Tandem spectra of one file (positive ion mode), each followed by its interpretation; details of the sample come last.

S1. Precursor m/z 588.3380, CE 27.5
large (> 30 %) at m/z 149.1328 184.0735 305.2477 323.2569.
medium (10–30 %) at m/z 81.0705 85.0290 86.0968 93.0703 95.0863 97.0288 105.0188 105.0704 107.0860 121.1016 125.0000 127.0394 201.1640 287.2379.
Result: Fragments with one fitting formula: 149.1328 C11H17+, 127.0394 C6H7O3+, 121.1016 C9H13+, 107.0860 C8H11+, 105.0704 C8H9+, 105.0188 C3H5O4+, 97.0288 C5H5O2+, 95.0863 C7H11+, 93.0703 C7H9+, 86.0968 C5H12N+, 85.0290 C4H5O2+, 81.0705 C6H9+. No formula scored well. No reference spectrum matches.

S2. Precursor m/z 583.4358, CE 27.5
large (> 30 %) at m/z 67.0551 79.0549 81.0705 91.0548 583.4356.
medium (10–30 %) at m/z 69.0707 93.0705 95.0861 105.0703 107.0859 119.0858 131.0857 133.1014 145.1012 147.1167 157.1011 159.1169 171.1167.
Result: Ion formula probably C37H59O5+.
Peak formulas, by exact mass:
  67.0551 C5H7+
  69.0707 C5H9+
  79.0549 C6H7+
  81.0705 C6H9+
  91.0548 C7H7+
  93.0705 C7H9+
  95.0861 C7H11+
  105.0703 C8H9+
  107.0859 C8H11+
  119.0858 C9H11+
  131.0857 C10H11+
  133.1014 C10H13+
  145.1012 C11H13+
  147.1167 C11H15+
  157.1011 C12H13+
  159.1169 C12H15+
  171.1167 C13H15+
  583.4356 precursor

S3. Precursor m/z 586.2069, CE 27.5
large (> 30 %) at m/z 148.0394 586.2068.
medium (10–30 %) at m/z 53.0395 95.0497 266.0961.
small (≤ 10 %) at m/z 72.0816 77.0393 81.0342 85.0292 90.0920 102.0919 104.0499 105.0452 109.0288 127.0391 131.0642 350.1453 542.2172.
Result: Fragments with one fitting formula: 148.0394 C8H6NO2+, 105.0452 C6H5N2+, 104.0499 C7H6N+, 102.0919 C5H12NO+, 95.0497 C6H7O+, 90.0920 C4H12NO+. No formula scored well. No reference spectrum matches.

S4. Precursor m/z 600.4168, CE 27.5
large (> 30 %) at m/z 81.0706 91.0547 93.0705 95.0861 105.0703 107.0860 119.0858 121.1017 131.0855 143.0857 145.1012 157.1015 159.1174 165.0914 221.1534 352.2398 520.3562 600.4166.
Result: Fragments with one fitting formula: 165.0914 C10H13O2+, 159.1174 C12H15+, 157.1015 C12H13+, 145.1012 C11H13+, 143.0857 C11H11+, 131.0855 C10H11+, 121.1017 C9H13+, 119.0858 C9H11+, 107.0860 C8H11+, 105.0703 C8H9+, 95.0861 C7H11+, 93.0705 C7H9+, 91.0547 C7H7+. No formula scored well. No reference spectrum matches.

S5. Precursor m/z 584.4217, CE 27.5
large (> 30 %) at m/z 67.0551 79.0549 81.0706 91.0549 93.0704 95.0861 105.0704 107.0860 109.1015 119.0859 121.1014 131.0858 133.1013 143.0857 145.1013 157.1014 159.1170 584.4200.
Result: Fragments with one fitting formula: 159.1170 C12H15+, 157.1014 C12H13+, 145.1013 C11H13+, 143.0857 C11H11+, 133.1013 C10H13+, 131.0858 C10H11+, 121.1014 C9H13+, 119.0859 C9H11+, 109.1015 C8H13+, 107.0860 C8H11+, 105.0704 C8H9+, 95.0861 C7H11+, 93.0704 C7H9+, 91.0549 C7H7+. Ranked ion formulas (unconfirmed): C38H54N3O2+ (86% of fragment height). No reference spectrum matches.

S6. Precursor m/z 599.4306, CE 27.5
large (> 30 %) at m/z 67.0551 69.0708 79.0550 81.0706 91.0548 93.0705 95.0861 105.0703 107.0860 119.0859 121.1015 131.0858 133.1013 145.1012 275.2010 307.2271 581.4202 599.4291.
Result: Neutral losses: H2O to 581.4202. Fragments with one fitting formula: 145.1012 C11H13+, 133.1013 C10H13+, 131.0858 C10H11+, 121.1015 C9H13+, 119.0859 C9H11+, 107.0860 C8H11+, 105.0703 C8H9+, 95.0861 C7H11+, 93.0705 C7H9+, 91.0548 C7H7+. No formula scored well. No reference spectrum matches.

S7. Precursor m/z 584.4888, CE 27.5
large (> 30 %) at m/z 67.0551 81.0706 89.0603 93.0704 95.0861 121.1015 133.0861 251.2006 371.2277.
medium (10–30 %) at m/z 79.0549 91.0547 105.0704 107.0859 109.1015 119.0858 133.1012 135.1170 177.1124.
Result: Ion C34H66NO6+, likely [M+NH4]+ of C34H62O6; structure open.
Peak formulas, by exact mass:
  67.0551 C5H7+
  79.0549 C6H7+
  81.0706 C6H9+
  91.0547 C7H7+
  93.0704 C7H9+
  95.0861 C7H11+
  105.0704 C8H9+
  107.0859 C8H11+
  109.1015 C8H13+
  119.0858 C9H11+
  121.1015 C9H13+
  133.1012 C10H13+
  135.1170 C10H15+
  251.2006 C16H27O2+

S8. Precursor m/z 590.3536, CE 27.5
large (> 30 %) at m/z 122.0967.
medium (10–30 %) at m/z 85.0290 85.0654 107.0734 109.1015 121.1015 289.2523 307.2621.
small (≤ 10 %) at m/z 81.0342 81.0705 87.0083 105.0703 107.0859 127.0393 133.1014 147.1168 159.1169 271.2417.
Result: Fragments with one fitting formula: 159.1169 C12H15+, 147.1168 C11H15+, 133.1014 C10H13+, 127.0393 C6H7O3+, 122.0967 C8H12N+, 121.1015 C9H13+, 109.1015 C8H13+, 107.0859 C8H11+, 105.0703 C8H9+, 87.0083 C3H3O3+, 85.0654 C5H9O+, 85.0290 C4H5O2+, 81.0705 C6H9+, 81.0342 C5H5O+. No formula scored well. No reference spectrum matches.

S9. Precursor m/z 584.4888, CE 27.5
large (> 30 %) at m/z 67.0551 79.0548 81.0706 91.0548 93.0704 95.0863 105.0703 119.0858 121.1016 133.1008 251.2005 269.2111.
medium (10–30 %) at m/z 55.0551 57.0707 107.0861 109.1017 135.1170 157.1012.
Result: Ion C34H66NO6+, likely [M+NH4]+ of C34H62O6; structure open.
Peak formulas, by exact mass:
  55.0551 C4H7+
  57.0707 C4H9+
  67.0551 C5H7+
  79.0548 C6H7+
  81.0706 C6H9+
  91.0548 C7H7+
  93.0704 C7H9+
  95.0863 C7H11+
  105.0703 C8H9+
  107.0861 C8H11+
  109.1017 C8H13+
  119.0858 C9H11+
  121.1016 C9H13+
  133.1008 C10H13+
  135.1170 C10H15+
  157.1012 C12H13+
  251.2005 C16H27O2+
  269.2111 C16H29O3+

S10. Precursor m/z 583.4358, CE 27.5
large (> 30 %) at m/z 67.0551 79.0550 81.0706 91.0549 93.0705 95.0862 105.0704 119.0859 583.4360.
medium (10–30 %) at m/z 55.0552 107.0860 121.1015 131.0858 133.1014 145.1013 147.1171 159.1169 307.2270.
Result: Ion formula probably C37H59O5+.
Peak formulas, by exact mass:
  55.0552 C4H7+
  67.0551 C5H7+
  79.0550 C6H7+
  81.0706 C6H9+
  91.0549 C7H7+
  93.0705 C7H9+
  95.0862 C7H11+
  105.0704 C8H9+
  107.0860 C8H11+
  119.0859 C9H11+
  121.1015 C9H13+
  131.0858 C10H11+
  133.1014 C10H13+
  145.1013 C11H13+
  147.1171 C11H15+
  159.1169 C12H15+
  307.2270 C19H31O3+
  583.4360 precursor

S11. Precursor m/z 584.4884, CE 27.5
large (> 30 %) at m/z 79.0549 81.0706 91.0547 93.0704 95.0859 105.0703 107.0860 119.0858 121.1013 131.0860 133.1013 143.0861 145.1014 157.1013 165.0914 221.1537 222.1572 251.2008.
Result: Ranked ion formulas (unconfirmed): C34H66NO6+ (87% of fragment height). Top candidate: [M+NH4]+ of C34H62O6. Assuming C34H66NO6+: main product ions: 251.2008 C16H27O2+, 221.1537 C14H21O2+, 165.0914 C10H13O2+, 157.1013 C12H13+, 145.1014 C11H13+, 143.0861 C11H11+, 133.1013 C10H13+, 131.0860 C10H11+, 121.1013 C9H13+, 119.0858 C9H11+, 107.0860 C8H11+, 105.0703 C8H9+, 95.0859 C7H11+, 93.0704 C7H9+, 91.0547 C7H7+, 81.0706 C6H9+, 79.0549 C6H7+. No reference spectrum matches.

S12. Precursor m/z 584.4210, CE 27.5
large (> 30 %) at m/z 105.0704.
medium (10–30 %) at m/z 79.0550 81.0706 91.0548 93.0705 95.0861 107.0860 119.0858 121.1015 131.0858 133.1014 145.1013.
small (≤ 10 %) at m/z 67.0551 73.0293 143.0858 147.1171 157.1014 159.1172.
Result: Fragments with one fitting formula: 159.1172 C12H15+, 157.1014 C12H13+, 147.1171 C11H15+, 145.1013 C11H13+, 143.0858 C11H11+, 133.1014 C10H13+, 131.0858 C10H11+, 121.1015 C9H13+, 119.0858 C9H11+, 107.0860 C8H11+, 105.0704 C8H9+, 95.0861 C7H11+, 93.0705 C7H9+, 91.0548 C7H7+. Ranked ion formulas (unconfirmed): C38H54N3O2+ (78% of fragment height). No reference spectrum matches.

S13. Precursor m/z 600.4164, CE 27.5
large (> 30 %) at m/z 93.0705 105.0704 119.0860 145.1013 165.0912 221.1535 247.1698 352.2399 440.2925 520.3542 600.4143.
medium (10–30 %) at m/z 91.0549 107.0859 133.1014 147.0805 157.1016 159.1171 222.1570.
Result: Fragments with one fitting formula: 159.1171 C12H15+, 157.1016 C12H13+, 147.0805 C10H11O+, 145.1013 C11H13+, 133.1014 C10H13+, 119.0860 C9H11+, 107.0859 C8H11+, 105.0704 C8H9+, 93.0705 C7H9+, 91.0549 C7H7+. No formula scored well. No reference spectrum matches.

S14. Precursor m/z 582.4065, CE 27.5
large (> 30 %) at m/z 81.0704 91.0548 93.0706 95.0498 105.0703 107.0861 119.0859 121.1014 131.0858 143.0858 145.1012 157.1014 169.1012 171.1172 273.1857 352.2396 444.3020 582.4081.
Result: Fragments with one fitting formula: 171.1172 C13H15+, 169.1012 C13H13+, 157.1014 C12H13+, 145.1012 C11H13+, 143.0858 C11H11+, 131.0858 C10H11+, 121.1014 C9H13+, 119.0859 C9H11+, 107.0861 C8H11+, 105.0703 C8H9+, 95.0498 C6H7O+, 93.0706 C7H9+, 91.0548 C7H7+, 81.0704 C6H9+. No formula scored well. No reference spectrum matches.

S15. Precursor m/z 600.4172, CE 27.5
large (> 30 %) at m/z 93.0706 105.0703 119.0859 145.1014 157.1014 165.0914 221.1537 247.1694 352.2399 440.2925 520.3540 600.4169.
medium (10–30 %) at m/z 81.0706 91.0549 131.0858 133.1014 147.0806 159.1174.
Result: Fragments with one fitting formula: 165.0914 C10H13O2+, 159.1174 C12H15+, 157.1014 C12H13+, 145.1014 C11H13+, 133.1014 C10H13+, 131.0858 C10H11+, 119.0859 C9H11+, 105.0703 C8H9+, 93.0706 C7H9+, 91.0549 C7H7+, 81.0706 C6H9+. No formula scored well. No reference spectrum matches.

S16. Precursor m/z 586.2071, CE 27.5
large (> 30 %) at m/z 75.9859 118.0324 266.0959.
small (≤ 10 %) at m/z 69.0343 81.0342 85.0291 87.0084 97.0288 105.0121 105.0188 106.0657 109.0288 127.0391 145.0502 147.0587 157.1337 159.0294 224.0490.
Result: Fragments with one fitting formula: 157.1337 C8H17N2O+, 127.0391 C6H7O3+, 106.0657 C7H8N+. No formula scored well. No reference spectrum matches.

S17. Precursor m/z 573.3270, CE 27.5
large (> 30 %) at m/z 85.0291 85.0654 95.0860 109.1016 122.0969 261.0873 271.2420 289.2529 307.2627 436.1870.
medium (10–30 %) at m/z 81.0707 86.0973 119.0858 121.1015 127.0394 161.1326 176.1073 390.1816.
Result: Fragments with one fitting formula: 161.1326 C12H17+, 127.0394 C6H7O3+, 122.0969 C8H12N+, 121.1015 C9H13+, 119.0858 C9H11+, 109.1016 C8H13+, 95.0860 C7H11+, 85.0654 C5H9O+, 85.0291 C4H5O2+. No formula scored well. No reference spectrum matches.

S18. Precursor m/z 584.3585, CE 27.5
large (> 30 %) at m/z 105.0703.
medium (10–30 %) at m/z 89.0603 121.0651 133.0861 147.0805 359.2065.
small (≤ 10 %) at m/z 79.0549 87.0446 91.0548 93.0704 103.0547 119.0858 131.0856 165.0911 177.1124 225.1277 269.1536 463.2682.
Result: Ranked ion formulas (unconfirmed): C34H50NO7+ (93% of fragment height). Assuming C34H50NO7+: assigned ions: 359.2065 C18H31O7+, 269.1536 C18H21O2+, 225.1277 C16H17O+, 165.0911 C10H13O2+, 147.0805 C10H11O+, 121.0651 C8H9O+, 105.0703 C8H9+, 103.0547 C8H7+, 93.0704 C7H9+, 91.0548 C7H7+, 87.0446 C4H7O2+, 79.0549 C6H7+. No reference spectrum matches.

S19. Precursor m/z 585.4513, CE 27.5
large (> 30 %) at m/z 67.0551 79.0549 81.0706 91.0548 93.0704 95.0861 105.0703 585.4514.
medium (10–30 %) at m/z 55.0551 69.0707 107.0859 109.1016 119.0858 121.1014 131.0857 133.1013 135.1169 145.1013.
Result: Ion formula probably C37H61O5+.
Peak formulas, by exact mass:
  55.0551 C4H7+
  67.0551 C5H7+
  69.0707 C5H9+
  79.0549 C6H7+
  81.0706 C6H9+
  91.0548 C7H7+
  93.0704 C7H9+
  95.0861 C7H11+
  105.0703 C8H9+
  107.0859 C8H11+
  109.1016 C8H13+
  119.0858 C9H11+
  121.1014 C9H13+
  131.0857 C10H11+
  133.1013 C10H13+
  135.1169 C10H15+
  145.1013 C11H13+
  585.4514 precursor

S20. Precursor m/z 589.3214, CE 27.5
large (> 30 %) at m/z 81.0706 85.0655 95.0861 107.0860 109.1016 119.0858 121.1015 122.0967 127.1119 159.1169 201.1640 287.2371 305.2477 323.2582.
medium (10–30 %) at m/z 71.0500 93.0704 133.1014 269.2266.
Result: Ranked ion formulas (unconfirmed): C29H49O12+ (80% of fragment height). Top candidate: [M+H]+ of C29H48O12. Assuming C29H49O12+: assigned ions: 323.2582 C20H35O3+, 305.2477 C20H33O2+, 287.2371 C20H31O+, 269.2266 C20H29+, 201.1640 C15H21+, 159.1169 C12H15+, 133.1014 C10H13+, 127.1119 C8H15O+, 121.1015 C9H13+, 119.0858 C9H11+, 109.1016 C8H13+, 107.0860 C8H11+, 95.0861 C7H11+, 93.0704 C7H9+, 85.0655 C5H9O+, 81.0706 C6H9+, 71.0500 C4H7O+. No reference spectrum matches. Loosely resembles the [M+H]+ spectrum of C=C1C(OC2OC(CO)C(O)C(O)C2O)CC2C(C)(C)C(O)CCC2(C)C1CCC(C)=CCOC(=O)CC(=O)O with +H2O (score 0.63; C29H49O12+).

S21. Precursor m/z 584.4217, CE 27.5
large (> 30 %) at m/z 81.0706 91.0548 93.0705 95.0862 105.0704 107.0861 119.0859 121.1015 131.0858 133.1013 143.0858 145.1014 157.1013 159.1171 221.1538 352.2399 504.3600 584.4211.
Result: Fragments with one fitting formula: 159.1171 C12H15+, 157.1013 C12H13+, 145.1014 C11H13+, 143.0858 C11H11+, 133.1013 C10H13+, 131.0858 C10H11+, 121.1015 C9H13+, 119.0859 C9H11+, 107.0861 C8H11+, 105.0704 C8H9+, 95.0862 C7H11+, 93.0705 C7H9+, 91.0548 C7H7+. No formula scored well. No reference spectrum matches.

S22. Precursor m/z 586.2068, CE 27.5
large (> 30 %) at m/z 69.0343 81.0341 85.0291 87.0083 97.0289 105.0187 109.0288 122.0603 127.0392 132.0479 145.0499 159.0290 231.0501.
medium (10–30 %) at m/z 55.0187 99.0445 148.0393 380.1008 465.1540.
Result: Fragments with one fitting formula: 159.0290 C6H7O5+, 148.0393 C8H6NO2+, 145.0499 C6H9O4+, 127.0392 C6H7O3+, 122.0603 C7H8NO+, 109.0288 C6H5O2+, 105.0187 C3H5O4+, 99.0445 C5H7O2+, 97.0289 C5H5O2+, 87.0083 C3H3O3+, 85.0291 C4H5O2+, 81.0341 C5H5O+. No formula scored well. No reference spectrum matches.

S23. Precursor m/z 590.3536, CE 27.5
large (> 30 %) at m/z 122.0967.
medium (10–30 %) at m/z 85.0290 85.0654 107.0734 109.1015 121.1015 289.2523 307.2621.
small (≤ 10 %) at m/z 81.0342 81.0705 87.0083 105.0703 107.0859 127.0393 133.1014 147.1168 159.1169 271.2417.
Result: Fragments with one fitting formula: 159.1169 C12H15+, 147.1168 C11H15+, 133.1014 C10H13+, 127.0393 C6H7O3+, 122.0967 C8H12N+, 121.1015 C9H13+, 109.1015 C8H13+, 107.0859 C8H11+, 105.0703 C8H9+, 87.0083 C3H3O3+, 85.0654 C5H9O+, 85.0290 C4H5O2+, 81.0705 C6H9+, 81.0342 C5H5O+. No formula scored well. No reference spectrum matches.

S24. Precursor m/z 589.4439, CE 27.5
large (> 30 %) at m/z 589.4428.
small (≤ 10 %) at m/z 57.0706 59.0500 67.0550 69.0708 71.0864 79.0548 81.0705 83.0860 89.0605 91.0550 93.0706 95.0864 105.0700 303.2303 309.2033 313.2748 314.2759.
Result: Ion formula probably C34H62NaO6+.
Peak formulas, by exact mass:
  57.0706 C4H9+
  59.0500 C3H7O+
  67.0550 C5H7+
  69.0708 C5H9+
  71.0864 C5H11+
  79.0548 C6H7+
  81.0705 C6H9+
  83.0860 C6H11+
  91.0550 C7H7+
  93.0706 C7H9+
  95.0864 C7H11+
  105.0700 C8H9+
  303.2303 C18H32NaO2+
  313.2748 C19H37O3+
  589.4428 precursor

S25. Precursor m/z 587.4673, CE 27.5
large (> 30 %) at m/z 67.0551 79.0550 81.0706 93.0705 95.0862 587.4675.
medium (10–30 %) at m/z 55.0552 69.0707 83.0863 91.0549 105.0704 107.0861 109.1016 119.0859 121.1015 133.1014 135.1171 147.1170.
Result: Ion formula probably C37H63O5+.
Peak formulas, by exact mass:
  55.0552 C4H7+
  67.0551 C5H7+
  69.0707 C5H9+
  79.0550 C6H7+
  81.0706 C6H9+
  83.0863 C6H11+
  91.0549 C7H7+
  93.0705 C7H9+
  95.0862 C7H11+
  105.0704 C8H9+
  107.0861 C8H11+
  109.1016 C8H13+
  119.0859 C9H11+
  121.1015 C9H13+
  133.1014 C10H13+
  135.1171 C10H15+
  147.1170 C11H15+
  587.4675 precursor

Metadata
Source given for the study: Adiantum capillus-veneris
MS platform: Q Exactive
Data set: Reference metabolome of Adiantum capillus-veneris, several tissues, redundant spectra removed
